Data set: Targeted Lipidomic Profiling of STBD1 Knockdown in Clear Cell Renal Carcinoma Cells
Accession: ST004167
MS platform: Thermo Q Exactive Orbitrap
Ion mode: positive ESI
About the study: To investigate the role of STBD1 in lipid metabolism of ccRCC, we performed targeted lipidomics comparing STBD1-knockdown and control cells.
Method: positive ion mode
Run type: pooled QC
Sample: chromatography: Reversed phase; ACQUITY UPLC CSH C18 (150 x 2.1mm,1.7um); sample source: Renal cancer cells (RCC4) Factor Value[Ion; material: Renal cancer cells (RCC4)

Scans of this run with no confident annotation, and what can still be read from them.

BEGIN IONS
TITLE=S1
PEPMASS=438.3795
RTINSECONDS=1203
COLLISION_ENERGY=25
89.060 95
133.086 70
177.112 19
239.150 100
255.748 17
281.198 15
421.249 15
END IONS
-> Ion C23H52NO6+, likely [M+NH4]+ of C23H48O6; structure open. Class: Organooxygen compounds. Confidence 0.88.
Chance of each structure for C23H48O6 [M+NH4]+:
  2-[2-[2-[2-(2-tridecoxyethoxy)ethoxy]ethoxy]ethoxy]ethanol, CCCCCCCCCCCCCOCCOCCOCCOCCOCCO 0.13
  CCCCCCCCCCCC(C)OCCOCCOCCOCCOCCO (in silico) 0.08
  CCCCCCCC(CCCCC)OCCOCCOCCOCCOCCO 0.03
  something else 0.76

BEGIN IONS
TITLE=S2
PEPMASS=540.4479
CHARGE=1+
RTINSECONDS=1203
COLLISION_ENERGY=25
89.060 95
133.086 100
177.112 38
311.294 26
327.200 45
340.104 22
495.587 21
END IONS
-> Ion C28H62NO8+, likely [M+NH4]+ of C28H58O8; structure open. This scan alone may not settle the call. Confidence 0.82.
Chance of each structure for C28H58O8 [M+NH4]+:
  CCCCCCCCCCCCCCOCCOCCOCCOCCOCCOCCOCCO 0.29
  CCCCCCCCCCCCC(C)OCCOCCOCCOCCOCCOCCOCCO (in silico) 0.04
  something else 0.67

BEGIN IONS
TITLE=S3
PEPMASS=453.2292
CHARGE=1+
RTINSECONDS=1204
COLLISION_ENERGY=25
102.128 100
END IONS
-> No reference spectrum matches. No confident formula. By mass alone: 102.128 C6H16N+.

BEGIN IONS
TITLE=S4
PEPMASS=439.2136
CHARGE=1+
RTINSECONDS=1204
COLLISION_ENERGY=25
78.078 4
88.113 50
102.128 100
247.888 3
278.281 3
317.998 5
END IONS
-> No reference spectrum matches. No confident formula. By mass alone: 102.128 C6H16N+, 88.113 C5H14N+.

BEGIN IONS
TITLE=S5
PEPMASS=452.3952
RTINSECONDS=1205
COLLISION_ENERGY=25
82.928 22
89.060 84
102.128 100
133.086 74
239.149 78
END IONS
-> Best ion formula, uncertain: C24H54NO6+. Confidence 0.85.

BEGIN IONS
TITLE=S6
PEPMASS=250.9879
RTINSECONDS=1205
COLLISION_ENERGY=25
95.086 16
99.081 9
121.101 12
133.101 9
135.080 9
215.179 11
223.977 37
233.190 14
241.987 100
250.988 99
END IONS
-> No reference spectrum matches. No confident formula. Precursor loses HCN to 223.977. The spectrum may be mixed.

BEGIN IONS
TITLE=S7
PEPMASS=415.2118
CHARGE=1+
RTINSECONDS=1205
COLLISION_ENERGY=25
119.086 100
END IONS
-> Best ion formula, uncertain: C24H31O6+. Confidence 0.67.
Chance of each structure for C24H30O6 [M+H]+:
  CCc1ccc(C2OC3COC(c4ccc(CC)cc4)OC3C(C(O)CO)O2)cc1 0.10
  Dimethyldibenzylidene sorbitol, Cc1ccc(C2OC3COC(c4ccc(C)c(C)c4)OC3C(C(O)CO)O2)cc1C 0.04
  something else 0.86

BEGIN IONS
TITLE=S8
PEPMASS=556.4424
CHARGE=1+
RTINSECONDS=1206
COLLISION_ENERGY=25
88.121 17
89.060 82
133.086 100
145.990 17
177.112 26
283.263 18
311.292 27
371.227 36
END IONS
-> [M+NH4]+ of C28H58O9; probably Octaethylene glycol monododecyl ether, CCCCCCCCCCCCOCCOCCOCCOCCOCCOCCOCCOCCO or a near isomer. Class: Organooxygen compounds. Confidence 0.73.
Chance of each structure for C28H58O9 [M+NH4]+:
  Octaethylene glycol monododecyl ether, CCCCCCCCCCCCOCCOCCOCCOCCOCCOCCOCCOCCO 0.73
  something else 0.27

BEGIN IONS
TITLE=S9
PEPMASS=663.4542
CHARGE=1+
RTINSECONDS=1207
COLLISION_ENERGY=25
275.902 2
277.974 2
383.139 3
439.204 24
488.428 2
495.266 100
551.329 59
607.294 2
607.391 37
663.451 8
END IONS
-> Likely Tris(2,4-di-tert-butylphenyl)phosphate, CC(C)(C)c1ccc(OP(=O)(Oc2ccc(C(C)(C)C)cc2C(C)(C)C)Oc2ccc(C(C)(C)C)cc2C(C)(C)C)c(C(C)(C)C)c1 (C42H63O4P, [M+H]+).

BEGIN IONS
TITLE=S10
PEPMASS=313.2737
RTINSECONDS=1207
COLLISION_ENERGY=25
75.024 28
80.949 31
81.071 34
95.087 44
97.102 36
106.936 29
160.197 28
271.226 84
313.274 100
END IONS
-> Ion formula C19H37O3+; adduct and structure open. This scan alone may not settle the call.

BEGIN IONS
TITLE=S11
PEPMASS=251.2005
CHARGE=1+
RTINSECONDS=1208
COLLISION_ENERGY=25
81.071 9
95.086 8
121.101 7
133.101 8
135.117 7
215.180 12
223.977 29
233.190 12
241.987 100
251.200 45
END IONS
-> Ion formula C16H27O2+; adduct and structure open.

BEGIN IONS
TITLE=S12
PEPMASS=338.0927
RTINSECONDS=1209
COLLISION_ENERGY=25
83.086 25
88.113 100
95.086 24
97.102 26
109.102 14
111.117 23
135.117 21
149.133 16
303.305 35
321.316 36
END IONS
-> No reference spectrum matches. No confident formula. By mass alone: 97.102 C7H13+, 88.113 C5H14N+, 83.086 C6H11+. The spectrum may be mixed.

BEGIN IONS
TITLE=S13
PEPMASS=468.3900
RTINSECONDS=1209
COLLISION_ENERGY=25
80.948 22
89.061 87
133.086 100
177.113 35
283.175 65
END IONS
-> Ion C24H54NO7+, likely [M+NH4]+ of C24H50O7; structure open. Class: Organooxygen compounds. Confidence 0.77.
Chance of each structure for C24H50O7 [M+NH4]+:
  Hexaethylene glycol monododecyl ether, CCCCCCCCCCCCOCCOCCOCCOCCOCCOCCO 0.14
  CCCCCCCCCCC(C)OCCOCCOCCOCCOCCOCCO (in silico) 0.10
  CC(C)CC(C)CC(CC(C)C)OCCOCCOCCOCCOCCOCCO 0.05
  something else 0.71

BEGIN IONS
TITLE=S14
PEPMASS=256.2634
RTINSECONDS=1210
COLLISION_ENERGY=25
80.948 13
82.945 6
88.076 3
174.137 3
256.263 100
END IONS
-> Ion formula C16H34NO+; adduct and structure open. This scan alone may not settle the call.

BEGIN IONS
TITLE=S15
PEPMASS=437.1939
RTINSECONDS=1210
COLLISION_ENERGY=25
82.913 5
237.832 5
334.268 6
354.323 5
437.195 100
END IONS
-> Best ion formula, uncertain: C24H30NaO6+. This ion alone may not settle the call.

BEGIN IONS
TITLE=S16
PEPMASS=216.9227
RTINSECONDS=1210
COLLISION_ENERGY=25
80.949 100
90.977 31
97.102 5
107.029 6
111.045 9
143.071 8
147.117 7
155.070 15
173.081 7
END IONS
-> Probably not a sample metabolite as such: salt cluster ion, C2H2O4ClNa4+. Confidence 0.97.

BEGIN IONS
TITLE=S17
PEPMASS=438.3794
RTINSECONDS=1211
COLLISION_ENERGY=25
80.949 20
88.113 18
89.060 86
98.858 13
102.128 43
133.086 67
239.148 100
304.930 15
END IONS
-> Best ion formula, uncertain: C23H52NO6+. Class: Organooxygen compounds. Confidence 0.86.

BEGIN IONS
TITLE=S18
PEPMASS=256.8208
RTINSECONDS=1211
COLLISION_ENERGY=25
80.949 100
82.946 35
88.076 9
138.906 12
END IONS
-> Reads as inorganic or metal-containing ion. Confidence 0.80.

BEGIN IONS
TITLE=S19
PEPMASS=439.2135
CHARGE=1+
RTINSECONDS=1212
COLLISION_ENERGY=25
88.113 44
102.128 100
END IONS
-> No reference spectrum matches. No confident formula. By mass alone: 102.128 C6H16N+, 88.113 C5H14N+.

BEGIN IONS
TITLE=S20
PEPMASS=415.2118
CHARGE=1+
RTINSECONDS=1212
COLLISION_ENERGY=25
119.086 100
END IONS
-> [M+H]+ of C24H30O6; a weak lead is Dimethyldibenzylidene sorbitol, Cc1ccc(C2OC3COC(c4ccc(C)c(C)c4)OC3C(C(O)CO)O2)cc1C or something close to it. Confidence 0.53.
Chance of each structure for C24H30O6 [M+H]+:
  Dimethyldibenzylidene sorbitol, Cc1ccc(C2OC3COC(c4ccc(C)c(C)c4)OC3C(C(O)CO)O2)cc1C 0.43
  CCc1ccc(C2OC3COC(c4ccc(CC)cc4)OC3C(C(O)CO)O2)cc1 0.03
  something else 0.54

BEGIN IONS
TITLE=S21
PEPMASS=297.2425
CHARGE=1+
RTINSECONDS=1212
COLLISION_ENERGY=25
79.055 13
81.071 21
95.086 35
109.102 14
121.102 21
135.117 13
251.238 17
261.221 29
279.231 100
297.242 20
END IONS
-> Ion formula C18H33O3+; adduct and structure open. Confidence 1.00.

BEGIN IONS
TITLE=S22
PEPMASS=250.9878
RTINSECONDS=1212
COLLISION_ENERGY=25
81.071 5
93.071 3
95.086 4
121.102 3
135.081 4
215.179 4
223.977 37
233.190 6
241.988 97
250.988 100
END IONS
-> Reads as inorganic or metal-containing ion. This scan alone may not settle the call. Confidence 0.78. The spectrum may be mixed.

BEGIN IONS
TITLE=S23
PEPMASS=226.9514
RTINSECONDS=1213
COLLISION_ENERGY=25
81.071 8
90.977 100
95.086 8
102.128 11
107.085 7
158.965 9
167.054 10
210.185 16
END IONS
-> Probably not a sample metabolite as such: salt cluster ion, C3HO4F3Na3+. Confidence 0.97.

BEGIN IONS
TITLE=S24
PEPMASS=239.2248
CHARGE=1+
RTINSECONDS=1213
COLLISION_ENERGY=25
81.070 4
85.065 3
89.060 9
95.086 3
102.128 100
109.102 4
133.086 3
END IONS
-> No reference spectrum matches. No confident formula. By mass alone: 102.128 C6H16N+.

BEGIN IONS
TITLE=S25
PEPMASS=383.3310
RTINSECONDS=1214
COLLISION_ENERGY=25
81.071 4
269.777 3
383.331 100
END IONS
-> Ion formula C27H43O+; adduct and structure open. This scan alone may not settle the call. Confidence 0.96.
Chance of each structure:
  3,5-cholestadien-7-one, CC(C)CCCC(C)C1CCC2C3C(=O)C=C4C=CCCC4(C)C3CCC12C as [M+H]+ 0.37
  CC(C)CCCC(C)C1CCC2C3C(C=O)=C4C=CCCC4(C)C3CCC12C as [M+H]+ 0.12
  7-Oxocholesterol, CC(C)CCCC(C)C1CCC2C3C(=O)C=C4CC(O)CCC4(C)C3CCC12C as [M+H-H2O]+ 0.07
  CC(C)CCCC(C)C1CCC2C3=CC=C4CC(=O)CCC4(C)C3CCC21C as [M+H]+ 0.03
  something else 0.41

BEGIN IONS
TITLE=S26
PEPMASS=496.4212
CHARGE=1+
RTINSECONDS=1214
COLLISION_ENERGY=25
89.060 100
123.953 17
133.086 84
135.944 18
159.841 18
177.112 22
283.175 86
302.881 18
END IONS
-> Ion C26H58NO7+, likely [M+NH4]+ of C26H54O7; structure open. Confidence 0.89.
Chance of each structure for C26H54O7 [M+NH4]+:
  3,6,9,12,15,18-Hexaoxadotriacontan-1-ol, CCCCCCCCCCCCCCOCCOCCOCCOCCOCCOCCO 0.30
  CCCCCCCCCCCCC(C)OCCOCCOCCOCCOCCOCCO (in silico) 0.07
  something else 0.63

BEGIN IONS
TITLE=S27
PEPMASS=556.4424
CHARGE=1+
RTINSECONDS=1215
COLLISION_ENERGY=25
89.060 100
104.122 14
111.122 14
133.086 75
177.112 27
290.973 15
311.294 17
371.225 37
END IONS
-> [M+NH4]+ of C28H58O9; probably Octaethylene glycol monododecyl ether, CCCCCCCCCCCCOCCOCCOCCOCCOCCOCCOCCOCCO or a near isomer. Class: Organooxygen compounds. Confidence 0.74.
Chance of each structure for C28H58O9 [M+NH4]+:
  Octaethylene glycol monododecyl ether, CCCCCCCCCCCCOCCOCCOCCOCCOCCOCCOCCOCCO 0.74
  something else 0.26

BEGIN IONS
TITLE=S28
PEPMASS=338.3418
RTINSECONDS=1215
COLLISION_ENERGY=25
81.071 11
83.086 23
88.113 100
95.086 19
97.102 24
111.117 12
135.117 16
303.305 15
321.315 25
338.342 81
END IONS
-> Ion C22H44NO+, likely [M+H]+ of C22H43NO; structure open. Class: Fatty Acyls. Confidence 0.92.

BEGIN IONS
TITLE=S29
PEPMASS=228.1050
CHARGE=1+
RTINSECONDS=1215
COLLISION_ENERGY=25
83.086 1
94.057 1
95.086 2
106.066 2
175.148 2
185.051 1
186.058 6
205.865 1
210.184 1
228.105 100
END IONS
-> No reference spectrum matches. No confident formula. Precursor loses C3H6 to 186.058. By mass alone: 106.066 C7H8N+, 95.086 C7H11+, 83.086 C6H11+.

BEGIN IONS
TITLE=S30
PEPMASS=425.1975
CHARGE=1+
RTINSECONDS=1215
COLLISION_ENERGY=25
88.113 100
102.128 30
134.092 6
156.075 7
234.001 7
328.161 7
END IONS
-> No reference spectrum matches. No confident formula. By mass alone: 102.128 C6H16N+, 88.113 C5H14N+.

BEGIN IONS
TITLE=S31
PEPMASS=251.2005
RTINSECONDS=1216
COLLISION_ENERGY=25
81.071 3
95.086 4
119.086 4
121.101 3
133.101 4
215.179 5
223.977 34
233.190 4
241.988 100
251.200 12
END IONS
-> Ion formula C16H27O2+; adduct and structure open. Some main peaks are unassigned, so the spectrum may be mixed. The spectrum may be mixed.

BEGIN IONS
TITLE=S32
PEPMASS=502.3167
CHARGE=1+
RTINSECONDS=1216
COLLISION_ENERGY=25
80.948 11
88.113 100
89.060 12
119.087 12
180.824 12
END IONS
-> Best ion formula, uncertain: C29H44NO6+. This spectrum alone may not be enough to confirm it. Confidence 0.76.

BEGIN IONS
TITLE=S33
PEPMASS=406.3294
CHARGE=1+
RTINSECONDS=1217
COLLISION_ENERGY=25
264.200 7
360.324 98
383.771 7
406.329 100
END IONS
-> Best ion formula, uncertain: C23H45NNaO3+.

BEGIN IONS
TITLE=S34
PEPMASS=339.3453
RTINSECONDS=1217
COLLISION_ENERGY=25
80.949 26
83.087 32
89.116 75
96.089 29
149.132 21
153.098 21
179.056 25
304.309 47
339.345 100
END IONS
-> Ion formula C22H44NO+; adduct and structure open. What was isolated is the M+1 isotope of that ion.
